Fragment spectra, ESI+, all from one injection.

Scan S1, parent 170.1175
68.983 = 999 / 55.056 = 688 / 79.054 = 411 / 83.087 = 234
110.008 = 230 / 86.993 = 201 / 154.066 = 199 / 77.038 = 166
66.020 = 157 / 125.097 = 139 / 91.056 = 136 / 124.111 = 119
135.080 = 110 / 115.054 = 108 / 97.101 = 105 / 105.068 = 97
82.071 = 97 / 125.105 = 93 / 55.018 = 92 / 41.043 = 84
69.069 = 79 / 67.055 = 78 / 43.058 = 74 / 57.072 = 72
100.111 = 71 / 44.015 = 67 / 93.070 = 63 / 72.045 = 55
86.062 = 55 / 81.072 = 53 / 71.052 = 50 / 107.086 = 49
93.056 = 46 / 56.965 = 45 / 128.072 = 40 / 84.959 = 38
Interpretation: Neutral losses: H2O + NH3 to 135.080, CH3NO to 125.097, C3H9NO2 to 79.054. Fragments: 83.087 C6H11+, 79.054 C6H7+. The ion is C9H16NO2+. Much of the strong signal is not assigned to this ion. It comes off at 2.6 min.

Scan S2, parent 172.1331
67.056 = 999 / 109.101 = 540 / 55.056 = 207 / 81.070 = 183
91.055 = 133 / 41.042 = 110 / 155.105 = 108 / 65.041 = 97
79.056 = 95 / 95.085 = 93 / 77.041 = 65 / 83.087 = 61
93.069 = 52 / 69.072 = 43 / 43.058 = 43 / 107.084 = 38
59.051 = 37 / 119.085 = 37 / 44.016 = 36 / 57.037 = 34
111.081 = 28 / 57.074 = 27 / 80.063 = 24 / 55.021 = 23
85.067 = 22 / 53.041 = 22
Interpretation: Neutral losses: C3H9NO2 to 81.070. The ion is C9H18NO2+. This scan alone may not settle the call. It comes off at 2.8 min.

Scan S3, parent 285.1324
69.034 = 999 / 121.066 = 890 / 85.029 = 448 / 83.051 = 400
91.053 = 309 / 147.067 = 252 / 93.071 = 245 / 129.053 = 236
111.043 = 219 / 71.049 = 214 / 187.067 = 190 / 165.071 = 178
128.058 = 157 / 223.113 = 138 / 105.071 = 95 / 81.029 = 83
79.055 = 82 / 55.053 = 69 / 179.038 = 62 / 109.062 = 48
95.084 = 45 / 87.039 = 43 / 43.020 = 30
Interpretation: Likely formula C14H20O6 ([M+H]+, ion C14H21O6+). This scan alone may not settle the call. Estimated probability 0.91. It comes off at 2.9 min.

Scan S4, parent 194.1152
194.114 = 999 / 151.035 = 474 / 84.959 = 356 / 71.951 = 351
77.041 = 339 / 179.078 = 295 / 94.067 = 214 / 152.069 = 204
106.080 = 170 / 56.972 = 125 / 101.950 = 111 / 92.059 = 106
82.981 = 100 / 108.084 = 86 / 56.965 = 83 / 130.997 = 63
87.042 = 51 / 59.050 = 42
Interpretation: Neutral losses: C3H6 to 152.069. The ion is C9H17NNaO2+. This ion alone may not settle the call. It comes off at 2.8 min.

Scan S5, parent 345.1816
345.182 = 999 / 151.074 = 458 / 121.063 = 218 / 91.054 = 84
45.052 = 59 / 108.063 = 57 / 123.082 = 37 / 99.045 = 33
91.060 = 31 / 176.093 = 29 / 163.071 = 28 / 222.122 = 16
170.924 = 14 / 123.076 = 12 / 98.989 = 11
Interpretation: Ion formula probably C19H25N2O4+. This scan alone may not settle the call. It comes off at 2.9 min.

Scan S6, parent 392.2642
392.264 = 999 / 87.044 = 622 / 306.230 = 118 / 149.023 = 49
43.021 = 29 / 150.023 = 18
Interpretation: Candidate ion formulas, none certain: C19H38NO7+, score 0.67. Under C19H38NO7+: peaks explained: 306.230 C15H32NO5+, 87.044 C4H7O2+. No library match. It comes off at 3.0 min.

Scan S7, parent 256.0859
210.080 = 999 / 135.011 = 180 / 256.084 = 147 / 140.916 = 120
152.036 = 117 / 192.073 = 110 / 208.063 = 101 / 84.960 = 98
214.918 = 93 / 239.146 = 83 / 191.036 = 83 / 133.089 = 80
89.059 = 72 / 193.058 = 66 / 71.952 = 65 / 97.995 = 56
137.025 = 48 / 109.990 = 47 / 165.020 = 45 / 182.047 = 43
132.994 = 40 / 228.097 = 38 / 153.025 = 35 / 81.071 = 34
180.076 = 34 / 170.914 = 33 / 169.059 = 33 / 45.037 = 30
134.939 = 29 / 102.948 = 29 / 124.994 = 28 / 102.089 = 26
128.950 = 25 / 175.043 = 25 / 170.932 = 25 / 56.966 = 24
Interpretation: Likely calcium adduct ion: CaC10H18NO4+. Estimated probability 0.65. It comes off at 2.7 min.

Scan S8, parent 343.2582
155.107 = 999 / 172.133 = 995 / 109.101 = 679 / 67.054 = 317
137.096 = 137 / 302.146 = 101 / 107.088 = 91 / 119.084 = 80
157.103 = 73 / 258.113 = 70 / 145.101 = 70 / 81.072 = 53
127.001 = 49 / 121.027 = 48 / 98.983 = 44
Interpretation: Ion formula probably C18H35N2O4+. Estimated probability 0.52. It comes off at 2.8 min.

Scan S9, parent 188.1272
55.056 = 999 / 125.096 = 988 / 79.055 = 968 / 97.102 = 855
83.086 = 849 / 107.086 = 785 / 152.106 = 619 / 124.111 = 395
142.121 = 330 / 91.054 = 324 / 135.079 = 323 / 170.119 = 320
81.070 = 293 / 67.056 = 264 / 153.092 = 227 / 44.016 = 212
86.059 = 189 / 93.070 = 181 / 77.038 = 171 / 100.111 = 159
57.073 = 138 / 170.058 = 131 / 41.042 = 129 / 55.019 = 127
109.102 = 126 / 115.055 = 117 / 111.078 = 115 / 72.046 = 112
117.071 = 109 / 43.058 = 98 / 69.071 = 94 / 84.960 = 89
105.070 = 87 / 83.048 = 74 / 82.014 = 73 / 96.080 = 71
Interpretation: Neutral losses: 2 H2O to 152.106, CH2O2 to 142.121, CH2O2 + H2O to 124.111. Assigned ions: 125.096 C8H13O+, 79.055 C6H7+. Likely formula C9H17NO3 ([M+H]+, ion C9H18NO3+). Estimated probability 0.89. It comes off at 2.7 min.

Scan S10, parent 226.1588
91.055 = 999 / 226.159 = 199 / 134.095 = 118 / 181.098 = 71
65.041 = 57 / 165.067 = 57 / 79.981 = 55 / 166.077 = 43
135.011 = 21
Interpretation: Ion formula probably C16H20N+. This spectrum alone may not be enough to confirm it. Estimated probability 0.65. It comes off at 2.6 min.

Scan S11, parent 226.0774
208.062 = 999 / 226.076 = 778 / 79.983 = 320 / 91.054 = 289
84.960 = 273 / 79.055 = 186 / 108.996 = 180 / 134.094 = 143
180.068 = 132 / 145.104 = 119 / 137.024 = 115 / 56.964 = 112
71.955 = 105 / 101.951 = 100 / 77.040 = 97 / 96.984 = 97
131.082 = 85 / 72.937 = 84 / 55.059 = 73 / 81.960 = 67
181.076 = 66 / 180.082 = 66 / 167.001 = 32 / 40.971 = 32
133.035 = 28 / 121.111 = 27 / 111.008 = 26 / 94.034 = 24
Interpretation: No confident formula. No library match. It comes off at 2.7 min.

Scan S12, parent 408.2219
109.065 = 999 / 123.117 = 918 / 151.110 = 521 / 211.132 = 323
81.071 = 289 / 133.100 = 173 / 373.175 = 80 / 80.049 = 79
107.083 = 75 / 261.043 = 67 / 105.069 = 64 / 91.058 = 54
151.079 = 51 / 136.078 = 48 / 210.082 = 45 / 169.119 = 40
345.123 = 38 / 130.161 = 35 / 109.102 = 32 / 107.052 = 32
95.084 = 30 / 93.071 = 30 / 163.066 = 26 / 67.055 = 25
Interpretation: Low-mass fragments fit 123.117 C9H15+, 109.065 C7H9O+, 80.049 C5H6N+. No confident formula. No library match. It comes off at 2.8 min.

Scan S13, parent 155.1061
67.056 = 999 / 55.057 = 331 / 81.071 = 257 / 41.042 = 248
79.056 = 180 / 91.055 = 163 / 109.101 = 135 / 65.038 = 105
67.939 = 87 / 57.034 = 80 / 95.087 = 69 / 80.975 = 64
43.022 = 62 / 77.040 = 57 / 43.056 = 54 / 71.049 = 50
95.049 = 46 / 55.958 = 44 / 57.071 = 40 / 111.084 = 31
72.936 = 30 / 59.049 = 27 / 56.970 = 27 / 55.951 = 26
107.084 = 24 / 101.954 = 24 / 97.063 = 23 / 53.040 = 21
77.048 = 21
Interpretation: Neutral losses: CH2O2 to 109.101. The ion is C9H15O2+. This scan alone may not settle the call. Much of the strong signal is not assigned to this ion. It comes off at 2.7 min.

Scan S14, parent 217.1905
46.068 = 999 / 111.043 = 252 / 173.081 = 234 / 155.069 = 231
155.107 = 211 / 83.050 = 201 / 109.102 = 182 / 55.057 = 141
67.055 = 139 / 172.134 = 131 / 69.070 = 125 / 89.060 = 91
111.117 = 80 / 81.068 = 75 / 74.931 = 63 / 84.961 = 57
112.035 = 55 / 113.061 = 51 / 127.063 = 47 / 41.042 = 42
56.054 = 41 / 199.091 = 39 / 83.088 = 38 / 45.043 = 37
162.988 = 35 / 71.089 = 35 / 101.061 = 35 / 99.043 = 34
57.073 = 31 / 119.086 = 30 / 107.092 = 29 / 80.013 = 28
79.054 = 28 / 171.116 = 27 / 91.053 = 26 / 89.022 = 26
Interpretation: Low-mass fragments fit 172.134 C9H18NO2+, 89.060 C4H9O2+, 69.070 C5H9+. No confident formula. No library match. It comes off at 2.8 min.

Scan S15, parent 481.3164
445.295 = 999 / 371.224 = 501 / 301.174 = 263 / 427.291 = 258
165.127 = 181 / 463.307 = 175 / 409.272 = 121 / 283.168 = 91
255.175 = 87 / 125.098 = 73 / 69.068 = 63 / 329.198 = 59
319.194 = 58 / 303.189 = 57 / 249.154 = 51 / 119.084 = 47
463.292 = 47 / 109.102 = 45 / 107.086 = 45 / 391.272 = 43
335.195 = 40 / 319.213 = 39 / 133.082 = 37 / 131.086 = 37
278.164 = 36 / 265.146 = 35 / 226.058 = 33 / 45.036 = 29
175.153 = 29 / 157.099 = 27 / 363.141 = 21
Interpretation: Neutral losses: H2O to 463.307, 2 H2O to 445.295. No confident formula. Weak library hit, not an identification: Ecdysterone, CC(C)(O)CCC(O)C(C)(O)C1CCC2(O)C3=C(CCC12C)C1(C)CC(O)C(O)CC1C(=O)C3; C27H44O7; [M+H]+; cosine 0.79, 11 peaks. It comes off at 3.0 min.

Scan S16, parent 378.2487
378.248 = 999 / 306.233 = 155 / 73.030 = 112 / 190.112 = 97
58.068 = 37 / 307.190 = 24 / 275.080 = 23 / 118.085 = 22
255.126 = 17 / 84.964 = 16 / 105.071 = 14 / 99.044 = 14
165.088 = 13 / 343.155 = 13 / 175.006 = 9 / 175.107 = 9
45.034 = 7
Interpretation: Ion formula probably C18H36NO7+. This scan alone may not settle the call. It comes off at 2.8 min.

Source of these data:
MS platform: TripleTOF 5600
Run details: run type: pooled QC; method: positive mode, TripleTOF 5600
Data set: Nitrogen deposition soil samples
